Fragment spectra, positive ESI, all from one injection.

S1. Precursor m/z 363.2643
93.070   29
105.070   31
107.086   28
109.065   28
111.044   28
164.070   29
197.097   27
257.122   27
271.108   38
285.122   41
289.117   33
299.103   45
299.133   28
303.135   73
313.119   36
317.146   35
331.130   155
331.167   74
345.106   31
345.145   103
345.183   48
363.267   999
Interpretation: Best ion formula, uncertain: C21H35N2O3+. A better scan would help confirm this. Observed at 252 s.

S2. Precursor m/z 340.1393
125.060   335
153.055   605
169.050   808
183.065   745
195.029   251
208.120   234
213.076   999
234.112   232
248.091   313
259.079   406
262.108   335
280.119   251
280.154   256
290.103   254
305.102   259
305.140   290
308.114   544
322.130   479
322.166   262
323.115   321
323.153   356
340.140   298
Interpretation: Composition C16H22NO7+; not identified further. Observed at 253 s.
Peak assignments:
  340.140 C16H22NO7+ precursor
  323.115 C16H19O7+ (loss of NH3)
  322.130 C16H20NO6+ (loss of H2O)
  308.114 C15H18NO6+ (loss of CH4O)
  305.102 C16H17O6+ (loss of H2O + NH3)
  290.103 C15H16NO5+ (loss of CH6O2)
  280.119 C14H18NO5+ (loss of C2H4O2)
  262.108 C14H16NO4+ (loss of C2H6O3)
  208.120 C8H18NO5+ (loss of C8H4O2)
  195.029 C9H7O5+ (loss of C7H15NO2)
  183.065 C9H11O4+ (loss of C7H11NO3)
  169.050 C8H9O4+ (loss of C8H13NO3)
  153.055 C8H9O3+ (loss of C8H13NO4)
  125.060 C7H9O2+

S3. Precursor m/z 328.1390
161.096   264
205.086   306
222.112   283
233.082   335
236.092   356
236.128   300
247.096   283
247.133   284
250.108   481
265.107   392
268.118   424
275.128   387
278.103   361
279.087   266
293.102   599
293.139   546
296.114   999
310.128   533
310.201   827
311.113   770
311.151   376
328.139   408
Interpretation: Ion C15H22NO7+, likely [M+H]+ of C15H21NO7; structure open. Observed at 253 s.
Peak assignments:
  328.139 C15H22NO7+ precursor
  311.113 C15H19O7+ (loss of NH3)
  296.114 C14H18NO6+ (loss of CH4O)
  293.102 C15H17O6+ (loss of H2O + NH3)
  279.087 C14H15O6+ (loss of CH7NO)
  278.103 C14H16NO5+ (loss of CH6O2)
  265.107 C14H17O5+ (loss of CH5NO2)
  250.108 C13H16NO4+ (loss of C2H6O3)
  236.128 C13H18NO3+ (loss of C2H4O4)
  233.082 C13H13O4+ (loss of C2H9NO3)
  205.086 C12H13O3+ (loss of C3H9NO4)
  161.096 C11H13O+ (loss of C4H9NO6)

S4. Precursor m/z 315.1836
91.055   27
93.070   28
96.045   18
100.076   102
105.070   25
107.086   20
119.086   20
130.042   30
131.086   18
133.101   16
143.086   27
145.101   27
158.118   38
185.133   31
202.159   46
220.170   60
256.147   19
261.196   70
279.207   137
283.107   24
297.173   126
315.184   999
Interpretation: Precursor loses H2O to 297.173, HCl to 279.207. By mass alone: 158.118 C8H16NO2+, 145.101 C11H13+, 143.086 C11H11+, 133.101 C10H13+, 131.086 C10H11+, 119.086 C9H11+, 107.086 C8H11+, 105.070 C8H9+, 100.076 C5H10NO+, 96.045 C5H6NO+, 93.070 C7H9+, 91.055 C7H7+. Tentative formulas, best first: C16H28ClN2O2+ 0.16. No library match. Observed at 258 s.

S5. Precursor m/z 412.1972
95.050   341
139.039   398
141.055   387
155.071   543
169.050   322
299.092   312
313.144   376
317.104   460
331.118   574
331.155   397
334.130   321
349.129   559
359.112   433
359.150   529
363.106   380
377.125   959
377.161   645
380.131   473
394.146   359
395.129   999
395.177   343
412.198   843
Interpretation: Composition C20H30NO8+; not identified further. Observed at 259 s.
Peak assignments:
  412.198 C20H30NO8+ precursor
  377.161 C20H25O7+ (loss of H2O + NH3)
  359.150 C20H23O6+ (loss of 2 H2O + NH3)
  349.129 C18H21O7+ (loss of C2H9NO)
  334.130 C17H20NO6+ (loss of C3H10O2)
  331.155 C19H23O5+ (loss of CH7NO3)
  317.104 C17H17O6+ (loss of C3H13NO2)
  313.144 C19H21O4+ (loss of CH9NO4)
  299.092 C17H15O5+ (loss of C3H15NO3)
  169.050 C8H9O4+
  155.071 C8H11O3+
  141.055 C7H9O3+
  139.039 C7H7O3+
  95.050 C6H7O+

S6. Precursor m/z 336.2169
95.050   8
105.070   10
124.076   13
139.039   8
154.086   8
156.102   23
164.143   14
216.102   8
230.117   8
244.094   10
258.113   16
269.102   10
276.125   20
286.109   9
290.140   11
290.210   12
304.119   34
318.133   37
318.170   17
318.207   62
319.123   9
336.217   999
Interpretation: Best ion formula, uncertain: C19H30NO4+. Observed at 261 s.

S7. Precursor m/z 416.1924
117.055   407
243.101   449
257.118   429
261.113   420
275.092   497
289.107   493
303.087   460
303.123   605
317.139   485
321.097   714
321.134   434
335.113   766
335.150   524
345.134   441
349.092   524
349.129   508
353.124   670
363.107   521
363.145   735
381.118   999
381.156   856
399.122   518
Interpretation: Ion C19H30NO9+, likely [M+NH4]+ of C19H26O9; structure open. Observed at 263 s.
Peak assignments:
  381.156 C19H25O8+ (loss of H2O + NH3)
  363.145 C19H23O7+ (loss of 2 H2O + NH3)
  353.124 C17H21O8+ (loss of C2H9NO)
  349.129 C18H21O7+ (loss of CH9NO2)
  345.134 C19H21O6+ (loss of H9NO3)
  335.150 C18H23O6+ (loss of CH7NO3)
  335.113 C17H19O7+ (loss of C2H11NO2)
  321.134 C17H21O6+ (loss of C2H9NO3)
  321.097 C16H17O7+ (loss of C3H13NO2)
  317.139 C18H21O5+ (loss of CH9NO4)
  303.123 C17H19O5+ (loss of C2H11NO4)
  303.087 C16H15O6+ (loss of C3H15NO3)
  289.107 C16H17O5+ (loss of C3H13NO4)
  257.118 C16H17O3+ (loss of C3H13NO6)
  117.055 C5H9O3+

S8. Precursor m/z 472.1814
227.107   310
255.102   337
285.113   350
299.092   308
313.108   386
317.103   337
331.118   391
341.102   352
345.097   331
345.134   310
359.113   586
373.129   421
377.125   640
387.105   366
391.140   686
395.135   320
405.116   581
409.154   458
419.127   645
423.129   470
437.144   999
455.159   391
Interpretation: Ion C21H30NO11+, likely [M+NH4]+ of C21H26O11; structure open. Observed at 265 s.
Peak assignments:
  423.129 C20H23O10+ (loss of CH7NO)
  395.135 C19H23O9+ (loss of C2H7NO2)
  391.140 C20H23O8+ (loss of CH7NO3)
  377.125 C19H21O8+ (loss of C2H9NO3)
  373.129 C20H21O7+ (loss of CH9NO4)
  359.113 C19H19O7+ (loss of C2H11NO4)
  345.134 C19H21O6+ (loss of C2H9NO5)
  345.097 C18H17O7+ (loss of C3H13NO4)
  341.102 C19H17O6+ (loss of C2H13NO5)
  331.118 C18H19O6+ (loss of C3H11NO5)
  313.108 C18H17O5+ (loss of C3H13NO6)
  255.102 C16H15O3+
  227.107 C15H15O2+

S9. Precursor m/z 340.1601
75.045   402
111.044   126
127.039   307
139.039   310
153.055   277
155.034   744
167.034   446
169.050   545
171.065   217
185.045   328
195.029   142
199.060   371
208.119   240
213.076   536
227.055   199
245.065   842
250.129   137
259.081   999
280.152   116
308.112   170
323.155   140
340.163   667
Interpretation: Best ion formula, uncertain: C13H26NO9+. Observed at 265 s.
Peak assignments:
  340.163 C13H26NO9+ precursor
  250.129 C10H20NO6+ (loss of C3H6O3)
  213.076 C10H13O5+ (loss of C3H13NO4)
  208.119 C8H18NO5+ (loss of C5H8O4)
  185.045 C8H9O5+ (loss of C5H17NO4)
  171.065 C8H11O4+ (loss of C5H15NO5)
  169.050 C8H9O4+ (loss of C5H17NO5)
  167.034 C8H7O4+ (loss of C5H19NO5)
  155.034 C7H7O4+ (loss of C6H19NO5)
  153.055 C8H9O3+ (loss of C5H17NO6)
  139.039 C7H7O3+
  127.039 C6H7O3+
  111.044 C6H7O2+
  75.045 C3H7O2+

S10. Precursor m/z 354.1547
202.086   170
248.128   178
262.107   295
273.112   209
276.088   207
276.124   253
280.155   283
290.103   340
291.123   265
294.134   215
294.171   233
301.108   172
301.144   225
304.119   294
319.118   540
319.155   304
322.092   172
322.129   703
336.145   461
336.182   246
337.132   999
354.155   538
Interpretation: Composition C17H24NO7+; not identified further. Observed at 266 s.
Peak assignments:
  354.155 C17H24NO7+ precursor
  336.145 C17H22NO6+ (loss of H2O)
  322.129 C16H20NO6+ (loss of CH4O)
  319.118 C17H19O6+ (loss of H2O + NH3)
  304.119 C16H18NO5+ (loss of CH6O2)
  301.108 C17H17O5+ (loss of 2 H2O + NH3)
  294.134 C15H20NO5+ (loss of C2H4O2)
  291.123 C16H19O5+ (loss of CH5NO2)
  290.103 C15H16NO5+ (loss of C2H8O2)
  280.155 C15H22NO4+ (loss of C2H2O3)
  276.124 C15H18NO4+ (loss of C2H6O3)
  276.088 C14H14NO5+ (loss of C3H10O2)
  273.112 C16H17O4+ (loss of CH7NO3)
  248.128 C14H18NO3+ (loss of C3H6O4)

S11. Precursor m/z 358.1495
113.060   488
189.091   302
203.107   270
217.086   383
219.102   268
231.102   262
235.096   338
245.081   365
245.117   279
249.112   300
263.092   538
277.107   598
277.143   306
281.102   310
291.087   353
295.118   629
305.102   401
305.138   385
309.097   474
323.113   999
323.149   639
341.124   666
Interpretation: Composition C16H24NO8+; not identified further. Observed at 267 s.
Peak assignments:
  341.124 C16H21O8+ (loss of NH3)
  309.097 C15H17O7+ (loss of CH7NO)
  295.118 C15H19O6+ (loss of CH5NO2)
  291.087 C15H15O6+ (loss of CH9NO2)
  281.102 C14H17O6+ (loss of C2H7NO2)
  277.107 C15H17O5+ (loss of CH7NO3)
  263.092 C14H15O5+ (loss of C2H9NO3)
  245.117 C15H17O3+ (loss of CH7NO5)
  245.081 C14H13O4+ (loss of C2H11NO4)
  231.102 C14H15O3+ (loss of C2H9NO5)
  219.102 C13H15O3+ (loss of C3H9NO5)
  217.086 C13H13O3+ (loss of C3H11NO5)
  203.107 C13H15O2+ (loss of C3H9NO6)
  189.091 C12H13O2+ (loss of C4H11NO6)
  113.060 C6H9O2+

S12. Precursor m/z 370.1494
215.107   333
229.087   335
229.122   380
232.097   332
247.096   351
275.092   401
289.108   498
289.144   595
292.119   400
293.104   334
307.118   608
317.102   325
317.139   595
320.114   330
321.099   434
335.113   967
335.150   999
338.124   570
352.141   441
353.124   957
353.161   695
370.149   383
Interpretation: Composition C17H24NO8+; not identified further. Observed at 268 s.
Peak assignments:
  370.149 C17H24NO8+ precursor
  353.124 C17H21O8+ (loss of NH3)
  352.141 C17H22NO7+ (loss of H2O)
  338.124 C16H20NO7+ (loss of CH4O)
  321.099 C16H17O7+ (loss of CH7NO)
  320.114 C16H18NO6+ (loss of CH6O2)
  307.118 C16H19O6+ (loss of CH5NO2)
  293.104 C15H17O6+ (loss of C2H7NO2)
  292.119 C15H18NO5+ (loss of C2H6O3)
  289.108 C16H17O5+ (loss of CH7NO3)
  275.092 C15H15O5+ (loss of C2H9NO3)
  232.097 C13H14NO3+ (loss of C4H10O5)
  229.122 C15H17O2+ (loss of C2H7NO6)
  229.087 C14H13O3+ (loss of C3H11NO5)
  215.107 C14H15O2+ (loss of C3H9NO6)

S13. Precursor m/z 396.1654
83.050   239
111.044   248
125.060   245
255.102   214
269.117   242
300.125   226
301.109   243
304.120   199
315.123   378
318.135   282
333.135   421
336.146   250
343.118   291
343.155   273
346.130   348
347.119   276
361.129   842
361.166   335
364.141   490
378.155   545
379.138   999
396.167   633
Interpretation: Composition C19H26NO8+; not identified further. Observed at 269 s.
Peak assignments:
  396.167 C19H26NO8+ precursor
  378.155 C19H24NO7+ (loss of H2O)
  364.141 C18H22NO7+ (loss of CH4O)
  361.129 C19H21O7+ (loss of H2O + NH3)
  346.130 C18H20NO6+ (loss of CH6O2)
  336.146 C17H22NO6+ (loss of C2H4O2)
  333.135 C18H21O6+ (loss of CH5NO2)
  318.135 C17H20NO5+ (loss of C2H6O3)
  315.123 C18H19O5+ (loss of CH7NO3)
  304.120 C16H18NO5+ (loss of C3H8O3)
  301.109 C17H17O5+ (loss of C2H9NO3)
  300.125 C17H18NO4+ (loss of C2H8O4)
  269.117 C17H17O3+ (loss of C2H9NO5)
  255.102 C16H15O3+ (loss of C3H11NO5)
  125.060 C7H9O2+
  111.044 C6H7O2+
  83.050 C5H7O+

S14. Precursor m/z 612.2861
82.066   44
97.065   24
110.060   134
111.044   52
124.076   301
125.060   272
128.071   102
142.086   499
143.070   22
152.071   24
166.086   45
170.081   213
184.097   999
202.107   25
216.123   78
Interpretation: Best ion formula, uncertain: C26H46NO15+. Class: Organooxygen compounds. Observed at 271 s.
Peak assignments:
  216.123 C10H18NO4+
  184.097 C9H14NO3+
  170.081 C8H12NO3+
  166.086 C9H12NO2+
  142.086 C7H12NO2+
  128.071 C6H10NO2+
  125.060 C7H9O2+
  124.076 C7H10NO+
  111.044 C6H7O2+
  110.060 C6H8NO+
  82.066 C5H8N+

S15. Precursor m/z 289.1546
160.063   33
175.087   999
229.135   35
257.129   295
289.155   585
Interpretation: Ion C16H21N2O3+, likely [M+H]+ of C16H20N2O3; structure open. A better scan would help confirm this. Observed at 274 s.
Peak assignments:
  289.155 C16H21N2O3+ precursor
  257.129 C15H17N2O2+ (loss of CH4O)
  175.087 C10H11N2O+ (loss of C6H10O2)

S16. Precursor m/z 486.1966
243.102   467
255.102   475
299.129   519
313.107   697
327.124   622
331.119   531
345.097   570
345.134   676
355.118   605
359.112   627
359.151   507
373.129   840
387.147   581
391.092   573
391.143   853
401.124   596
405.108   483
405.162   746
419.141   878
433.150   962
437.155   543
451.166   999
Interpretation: Ion C22H32NO11+, likely [M+NH4]+ of C22H28O11; structure open. Observed at 274 s.

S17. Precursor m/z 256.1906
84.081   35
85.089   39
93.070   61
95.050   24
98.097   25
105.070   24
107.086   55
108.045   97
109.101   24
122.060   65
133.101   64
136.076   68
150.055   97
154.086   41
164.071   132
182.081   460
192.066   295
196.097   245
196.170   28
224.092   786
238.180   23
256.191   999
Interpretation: Best ion formula, uncertain: C14H26NO3+. A better scan would help confirm this. Much of the strong signal is not assigned to this ion. Observed at 275 s.

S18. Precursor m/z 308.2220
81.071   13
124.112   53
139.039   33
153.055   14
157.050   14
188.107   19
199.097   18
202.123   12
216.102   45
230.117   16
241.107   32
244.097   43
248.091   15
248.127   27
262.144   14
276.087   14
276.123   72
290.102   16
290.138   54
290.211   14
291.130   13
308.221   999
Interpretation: Ion C18H30NO3+, likely [M+H]+ of C18H29NO3; structure open. Observed at 276 s.

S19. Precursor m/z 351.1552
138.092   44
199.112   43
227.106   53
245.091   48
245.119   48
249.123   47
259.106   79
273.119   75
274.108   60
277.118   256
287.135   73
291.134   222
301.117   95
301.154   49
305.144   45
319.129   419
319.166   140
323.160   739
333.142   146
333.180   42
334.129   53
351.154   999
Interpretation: Best ion formula, uncertain: C17H23N2O6+. Observed at 276 s.

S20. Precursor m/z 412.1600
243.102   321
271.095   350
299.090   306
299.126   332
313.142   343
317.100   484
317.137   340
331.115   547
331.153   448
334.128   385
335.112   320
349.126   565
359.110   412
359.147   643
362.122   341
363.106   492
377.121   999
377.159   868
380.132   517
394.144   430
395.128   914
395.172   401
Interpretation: Composition C19H26NO9+; not identified further. A better scan would help confirm this. Observed at 277 s.

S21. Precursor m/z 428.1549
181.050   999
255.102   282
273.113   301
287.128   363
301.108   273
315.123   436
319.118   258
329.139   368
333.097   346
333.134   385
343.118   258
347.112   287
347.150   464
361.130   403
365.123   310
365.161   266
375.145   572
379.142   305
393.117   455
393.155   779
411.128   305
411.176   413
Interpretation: Ion C19H26NO10+, likely [M+NH4]+ of C19H22O10; structure open. Observed at 278 s.

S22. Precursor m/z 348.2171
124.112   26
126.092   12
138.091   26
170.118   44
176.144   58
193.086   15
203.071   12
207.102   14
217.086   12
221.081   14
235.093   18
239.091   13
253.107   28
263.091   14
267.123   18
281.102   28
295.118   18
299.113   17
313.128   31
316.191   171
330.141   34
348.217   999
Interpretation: Ion C20H30NO4+, likely [M+H]+ of C20H29NO4; structure open. Observed at 279 s.

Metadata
Source given for the study: environmental samples
MS platform: Q Exactive
Preparation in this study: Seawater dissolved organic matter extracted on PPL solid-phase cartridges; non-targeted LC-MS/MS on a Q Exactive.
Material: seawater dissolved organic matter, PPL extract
Extract: PPL solid-phase extraction
Setting: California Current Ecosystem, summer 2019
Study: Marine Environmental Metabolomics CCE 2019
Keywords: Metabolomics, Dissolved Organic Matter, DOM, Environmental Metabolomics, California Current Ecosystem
